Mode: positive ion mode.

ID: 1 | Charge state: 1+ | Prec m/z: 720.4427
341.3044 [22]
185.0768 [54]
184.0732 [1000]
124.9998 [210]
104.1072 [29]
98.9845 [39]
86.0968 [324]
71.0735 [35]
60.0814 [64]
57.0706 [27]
Probably PC 28:3;O3, C36H66NO11P, as [M+H]+. Eluted at 3.0 min.
Peaks: 184.0732: C5H15NO4P+; 124.9998: C2H6O4P+; 86.0968: C5H12N+; 60.0814: C3H10N+

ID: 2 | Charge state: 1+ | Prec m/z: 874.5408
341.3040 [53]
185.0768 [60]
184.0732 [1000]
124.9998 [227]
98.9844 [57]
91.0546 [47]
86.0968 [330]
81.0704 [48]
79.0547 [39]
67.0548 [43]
Ion formula probably C43H82NNaO13P+. This ion alone may not settle the call. Eluted at 3.1 min.
Peaks: 91.0546: C7H7+; 86.0968: C5H12N+; 81.0704: C6H9+; 67.0548: C5H7+

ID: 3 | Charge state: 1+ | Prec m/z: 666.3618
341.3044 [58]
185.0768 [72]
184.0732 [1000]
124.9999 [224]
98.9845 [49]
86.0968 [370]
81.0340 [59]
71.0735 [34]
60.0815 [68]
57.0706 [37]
Tentatively the lipid PS 25:2;O2 (C31H56NO12P, [M+H]+). Eluted at 3.0 min.
Peaks: 341.3044: C21H41O3+; 184.0732: C5H15NO4P+; 124.9999: C2H6O4P+; 98.9845: H4O4P+; 86.0968: C5H12N+; 81.0340: C5H5O+; 60.0815: C3H10N+

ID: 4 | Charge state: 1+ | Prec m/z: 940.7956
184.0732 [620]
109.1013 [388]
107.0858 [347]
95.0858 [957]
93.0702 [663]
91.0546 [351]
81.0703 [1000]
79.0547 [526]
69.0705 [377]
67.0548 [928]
Low-mass fragments fit 109.1013 C8H13+, 107.0858 C8H11+, 95.0858 C7H11+, 93.0702 C7H9+, 91.0546 C7H7+, 81.0703 C6H9+, 79.0547 C6H7+, 69.0705 C5H9+, 67.0548 C5H7+. No formula scored well. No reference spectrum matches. Eluted at 4.4 min.

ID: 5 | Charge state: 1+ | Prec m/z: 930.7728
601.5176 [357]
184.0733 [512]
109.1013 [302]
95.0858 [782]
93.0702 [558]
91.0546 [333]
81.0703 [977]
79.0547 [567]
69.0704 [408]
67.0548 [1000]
Low-mass fragments fit 109.1013 C8H13+, 95.0858 C7H11+, 93.0702 C7H9+, 91.0546 C7H7+, 81.0703 C6H9+, 79.0547 C6H7+, 69.0704 C5H9+, 67.0548 C5H7+. No formula scored well. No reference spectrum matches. Eluted at 3.9 min.

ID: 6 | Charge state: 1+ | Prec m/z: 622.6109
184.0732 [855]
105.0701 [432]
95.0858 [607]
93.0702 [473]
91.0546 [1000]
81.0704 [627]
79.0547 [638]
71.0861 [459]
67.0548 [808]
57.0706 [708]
Low-mass fragments fit 105.0701 C8H9+, 95.0858 C7H11+, 93.0702 C7H9+, 91.0546 C7H7+, 81.0704 C6H9+, 79.0547 C6H7+, 71.0861 C5H11+, 67.0548 C5H7+, 57.0706 C4H9+. No formula scored well. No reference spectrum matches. Eluted at 3.6 min.

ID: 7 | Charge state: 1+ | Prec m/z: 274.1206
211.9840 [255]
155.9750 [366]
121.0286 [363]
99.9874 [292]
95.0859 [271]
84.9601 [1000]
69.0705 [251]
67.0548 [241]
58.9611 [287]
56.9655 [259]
Low-mass fragments fit 95.0859 C7H11+, 69.0705 C5H9+, 67.0548 C5H7+. No formula scored well. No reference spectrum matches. Eluted at 5.9 min.

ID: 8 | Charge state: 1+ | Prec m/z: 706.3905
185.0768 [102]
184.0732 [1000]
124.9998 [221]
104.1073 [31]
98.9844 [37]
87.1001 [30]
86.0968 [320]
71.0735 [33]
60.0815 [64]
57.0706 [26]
Likely formula C34H60NO12P ([M+H]+, ion C34H61NO12P+). Class: Glycerophospholipids. Eluted at 3.1 min.
Peaks: 184.0732: C5H15NO4P+; 124.9998: C2H6O4P+; 86.0968: C5H12N+; 60.0815: C3H10N+

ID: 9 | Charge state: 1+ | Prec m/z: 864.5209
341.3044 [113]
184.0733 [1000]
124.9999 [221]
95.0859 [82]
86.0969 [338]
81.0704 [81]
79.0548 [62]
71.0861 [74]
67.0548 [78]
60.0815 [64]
Low-mass fragments fit 95.0859 C7H11+, 86.0969 C5H12N+, 81.0704 C6H9+, 79.0548 C6H7+, 71.0861 C5H11+, 67.0548 C5H7+, 60.0815 C3H10N+. No formula scored well. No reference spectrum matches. Eluted at 3.1 min.

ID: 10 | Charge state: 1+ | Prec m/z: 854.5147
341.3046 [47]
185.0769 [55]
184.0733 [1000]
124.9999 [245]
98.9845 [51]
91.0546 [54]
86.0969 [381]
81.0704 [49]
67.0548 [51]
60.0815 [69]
Ion formula probably C43H78NNaO12P+. This ion alone may not settle the call. Eluted at 3.2 min.
Peaks: 341.3046: C21H41O3+; 91.0546: C7H7+; 86.0969: C5H12N+; 81.0704: C6H9+; 67.0548: C5H7+; 60.0815: C3H10N+

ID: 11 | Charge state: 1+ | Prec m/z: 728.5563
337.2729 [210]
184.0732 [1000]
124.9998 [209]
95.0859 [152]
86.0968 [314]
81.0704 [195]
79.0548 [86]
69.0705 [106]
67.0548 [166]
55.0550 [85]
Ion formula probably C41H79NO7P+. Eluted at 3.6 min.
Peaks: 337.2729: C21H37O3+; 184.0732: C5H15NO4P+; 124.9998: C2H6O4P+; 95.0859: C7H11+; 86.0968: C5H12N+; 81.0704: C6H9+; 79.0548: C6H7+; 69.0705: C5H9+; 67.0548: C5H7+; 55.0550: C4H7+

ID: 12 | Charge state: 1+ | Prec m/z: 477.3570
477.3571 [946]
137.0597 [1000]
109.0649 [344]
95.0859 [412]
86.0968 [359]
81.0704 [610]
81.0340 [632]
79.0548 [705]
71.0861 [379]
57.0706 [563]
Low-mass fragments fit 109.0649 C7H9O+, 95.0859 C7H11+, 86.0968 C5H12N+, 81.0704 C6H9+, 81.0340 C5H5O+, 79.0548 C6H7+, 71.0861 C5H11+, 57.0706 C4H9+. No formula scored well. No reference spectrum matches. Eluted at 3.0 min.

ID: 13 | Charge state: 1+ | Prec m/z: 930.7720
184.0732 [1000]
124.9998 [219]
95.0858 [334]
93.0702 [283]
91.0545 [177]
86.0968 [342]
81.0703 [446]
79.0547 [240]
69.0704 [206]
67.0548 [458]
Low-mass fragments fit 95.0858 C7H11+, 93.0702 C7H9+, 91.0545 C7H7+, 86.0968 C5H12N+, 81.0703 C6H9+, 79.0547 C6H7+, 69.0704 C5H9+, 67.0548 C5H7+. No formula scored well. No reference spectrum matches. Eluted at 3.5 min.

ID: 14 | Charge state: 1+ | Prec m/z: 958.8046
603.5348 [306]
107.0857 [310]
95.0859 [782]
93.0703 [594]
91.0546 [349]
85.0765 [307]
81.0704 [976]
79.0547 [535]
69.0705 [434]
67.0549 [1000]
Low-mass fragments fit 107.0857 C8H11+, 95.0859 C7H11+, 93.0703 C7H9+, 91.0546 C7H7+, 85.0765 C4H9N2+, 81.0704 C6H9+, 79.0547 C6H7+, 69.0705 C5H9+, 67.0549 C5H7+. No formula scored well. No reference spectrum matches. Eluted at 4.7 min.

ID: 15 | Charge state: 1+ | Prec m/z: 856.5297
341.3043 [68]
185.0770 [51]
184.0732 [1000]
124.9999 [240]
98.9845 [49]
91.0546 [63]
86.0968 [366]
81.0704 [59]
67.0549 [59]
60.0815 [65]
Ion formula probably C43H80NNaO12P+. This ion alone may not settle the call. Eluted at 3.3 min.
Peaks: 341.3043: C21H41O3+; 91.0546: C7H7+; 86.0968: C5H12N+; 81.0704: C6H9+; 67.0549: C5H7+; 60.0815: C3H10N+

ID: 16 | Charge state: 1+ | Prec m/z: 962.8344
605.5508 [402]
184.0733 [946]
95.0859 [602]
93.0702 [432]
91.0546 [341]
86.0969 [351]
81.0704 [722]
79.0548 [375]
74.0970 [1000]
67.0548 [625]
Low-mass fragments fit 95.0859 C7H11+, 93.0702 C7H9+, 91.0546 C7H7+, 86.0969 C5H12N+, 81.0704 C6H9+, 79.0548 C6H7+, 74.0970 C4H12N+, 67.0548 C5H7+. No formula scored well. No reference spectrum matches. Eluted at 5.6 min.

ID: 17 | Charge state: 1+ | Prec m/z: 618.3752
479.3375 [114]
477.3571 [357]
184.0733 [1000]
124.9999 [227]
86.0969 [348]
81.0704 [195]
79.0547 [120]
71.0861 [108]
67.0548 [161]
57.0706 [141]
Ion formula probably C31H57NO9P+. Class: Glycerophospholipids. Eluted at 3.0 min.
Peaks: 479.3375: C28H47O6+; 477.3571: C29H49O5+; 184.0733: C5H15NO4P+; 124.9999: C2H6O4P+; 86.0969: C5H12N+; 81.0704: C6H9+; 79.0547: C6H7+; 71.0861: C5H11+; 67.0548: C5H7+; 57.0706: C4H9+

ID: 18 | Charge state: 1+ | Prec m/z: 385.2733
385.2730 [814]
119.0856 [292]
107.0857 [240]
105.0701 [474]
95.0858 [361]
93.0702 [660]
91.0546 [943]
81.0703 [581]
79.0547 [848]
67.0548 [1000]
Low-mass fragments fit 119.0856 C9H11+, 107.0857 C8H11+, 105.0701 C8H9+, 95.0858 C7H11+, 93.0702 C7H9+, 91.0546 C7H7+, 81.0703 C6H9+, 79.0547 C6H7+, 67.0548 C5H7+. No formula scored well. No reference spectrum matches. Eluted at 2.8 min.

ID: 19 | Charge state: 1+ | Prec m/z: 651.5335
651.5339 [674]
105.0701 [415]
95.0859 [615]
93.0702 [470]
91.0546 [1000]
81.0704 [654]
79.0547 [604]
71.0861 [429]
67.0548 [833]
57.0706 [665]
Ion formula probably C43H71O4+. Eluted at 3.7 min.
Peaks: 651.5339: precursor; 105.0701: C8H9+; 95.0859: C7H11+; 93.0702: C7H9+; 91.0546: C7H7+; 81.0704: C6H9+; 79.0547: C6H7+; 71.0861: C5H11+; 67.0548: C5H7+; 57.0706: C4H9+

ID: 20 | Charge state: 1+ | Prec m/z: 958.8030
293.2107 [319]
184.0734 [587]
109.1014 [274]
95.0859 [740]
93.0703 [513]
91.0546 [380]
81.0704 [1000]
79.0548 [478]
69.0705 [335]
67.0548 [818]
Low-mass fragments fit 109.1014 C8H13+, 95.0859 C7H11+, 93.0703 C7H9+, 91.0546 C7H7+, 81.0704 C6H9+, 79.0548 C6H7+, 69.0705 C5H9+, 67.0548 C5H7+. No formula scored well. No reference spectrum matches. Eluted at 4.4 min.

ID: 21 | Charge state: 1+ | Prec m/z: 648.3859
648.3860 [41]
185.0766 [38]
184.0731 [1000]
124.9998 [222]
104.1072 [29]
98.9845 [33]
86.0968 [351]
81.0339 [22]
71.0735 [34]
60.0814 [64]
Likely formula C32H58NO10P ([M+H]+, ion C32H59NO10P+). Class: Glycerophospholipids. Eluted at 2.9 min.
Peaks: 648.3860: precursor; 184.0731: C5H15NO4P+; 124.9998: C2H6O4P+; 86.0968: C5H12N+; 60.0814: C3H10N+

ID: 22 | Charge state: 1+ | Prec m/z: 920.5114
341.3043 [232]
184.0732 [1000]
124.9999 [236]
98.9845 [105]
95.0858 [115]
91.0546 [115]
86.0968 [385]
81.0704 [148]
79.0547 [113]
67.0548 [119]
Low-mass fragments fit 95.0858 C7H11+, 91.0546 C7H7+, 86.0968 C5H12N+, 81.0704 C6H9+, 79.0547 C6H7+, 67.0548 C5H7+. No formula scored well. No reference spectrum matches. Eluted at 3.0 min.

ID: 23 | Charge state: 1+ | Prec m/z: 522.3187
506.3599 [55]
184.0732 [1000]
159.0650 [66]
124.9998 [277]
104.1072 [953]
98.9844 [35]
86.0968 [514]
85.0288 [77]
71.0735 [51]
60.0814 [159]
Ion formula probably C25H49NO8P+. This ion alone may not settle the call. Eluted at 3.0 min.
Peaks: 184.0732: C5H15NO4P+; 159.0650: C7H11O4+; 124.9998: C2H6O4P+; 104.1072: C5H14NO+; 86.0968: C5H12N+; 85.0288: C4H5O2+; 60.0814: C3H10N+

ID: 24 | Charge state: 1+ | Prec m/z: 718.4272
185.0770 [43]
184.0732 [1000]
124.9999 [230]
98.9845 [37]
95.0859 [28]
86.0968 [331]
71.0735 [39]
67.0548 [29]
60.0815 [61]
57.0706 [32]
Probably PC 28:4;O3, C36H64NO11P, as [M+H]+. Eluted at 3.0 min.
Peaks: 184.0732: C5H15NO4P+; 124.9999: C2H6O4P+; 86.0968: C5H12N+; 60.0815: C3H10N+

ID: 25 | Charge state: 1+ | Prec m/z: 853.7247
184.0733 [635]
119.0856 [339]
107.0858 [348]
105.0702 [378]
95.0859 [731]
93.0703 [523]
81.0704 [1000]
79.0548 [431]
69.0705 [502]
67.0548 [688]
Low-mass fragments fit 119.0856 C9H11+, 107.0858 C8H11+, 105.0702 C8H9+, 95.0859 C7H11+, 93.0703 C7H9+, 81.0704 C6H9+, 79.0548 C6H7+, 69.0705 C5H9+, 67.0548 C5H7+. No formula scored well. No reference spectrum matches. Eluted at 4.8 min.

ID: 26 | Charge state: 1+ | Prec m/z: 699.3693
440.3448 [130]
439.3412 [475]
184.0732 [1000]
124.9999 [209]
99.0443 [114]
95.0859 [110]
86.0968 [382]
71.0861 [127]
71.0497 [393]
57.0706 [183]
Low-mass fragments fit 99.0443 C5H7O2+, 95.0859 C7H11+, 86.0968 C5H12N+, 71.0861 C5H11+, 71.0497 C4H7O+, 57.0706 C4H9+. No formula scored well. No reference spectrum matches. Eluted at 3.0 min.

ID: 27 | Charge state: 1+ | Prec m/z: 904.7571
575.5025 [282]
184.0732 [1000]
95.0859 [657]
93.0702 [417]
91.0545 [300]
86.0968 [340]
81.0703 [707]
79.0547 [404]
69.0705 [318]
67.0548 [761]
Low-mass fragments fit 95.0859 C7H11+, 93.0702 C7H9+, 91.0545 C7H7+, 86.0968 C5H12N+, 81.0703 C6H9+, 79.0547 C6H7+, 69.0705 C5H9+, 67.0548 C5H7+. No formula scored well. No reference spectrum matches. Eluted at 3.7 min.

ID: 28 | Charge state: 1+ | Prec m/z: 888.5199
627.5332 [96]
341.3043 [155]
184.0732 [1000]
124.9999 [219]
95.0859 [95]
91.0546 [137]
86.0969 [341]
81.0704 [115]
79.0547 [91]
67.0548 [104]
Low-mass fragments fit 95.0859 C7H11+, 91.0546 C7H7+, 86.0969 C5H12N+, 81.0704 C6H9+, 79.0547 C6H7+, 67.0548 C5H7+. No formula scored well. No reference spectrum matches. Eluted at 3.1 min.

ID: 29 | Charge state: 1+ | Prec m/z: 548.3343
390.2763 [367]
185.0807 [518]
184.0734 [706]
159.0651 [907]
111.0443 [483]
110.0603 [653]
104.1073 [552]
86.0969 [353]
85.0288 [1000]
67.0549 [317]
Ion formula probably C27H51NO8P+. This ion alone may not settle the call. Eluted at 3.0 min.
Peaks: 390.2763: C20H41NO4P+; 185.0807: C9H13O4+; 184.0734: C5H15NO4P+; 159.0651: C7H11O4+; 111.0443: C6H7O2+; 110.0603: C6H8NO+; 104.1073: C5H14NO+; 86.0969: C5H12N+; 85.0288: C4H5O2+; 67.0549: C5H7+

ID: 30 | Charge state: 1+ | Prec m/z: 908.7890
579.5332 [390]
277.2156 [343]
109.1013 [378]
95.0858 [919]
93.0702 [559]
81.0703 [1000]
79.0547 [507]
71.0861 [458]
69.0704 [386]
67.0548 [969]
Low-mass fragments fit 109.1013 C8H13+, 95.0858 C7H11+, 93.0702 C7H9+, 81.0703 C6H9+, 79.0547 C6H7+, 71.0861 C5H11+, 69.0704 C5H9+, 67.0548 C5H7+. No formula scored well. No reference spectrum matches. Eluted at 5.4 min.

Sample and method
Organism or sample type: Mus musculus
MS platform: Q Exactive
Extract: dichloromethane-methanol (3:1)
Material: heart slices
Method: C8 column, positive mode, Q Exactive
Data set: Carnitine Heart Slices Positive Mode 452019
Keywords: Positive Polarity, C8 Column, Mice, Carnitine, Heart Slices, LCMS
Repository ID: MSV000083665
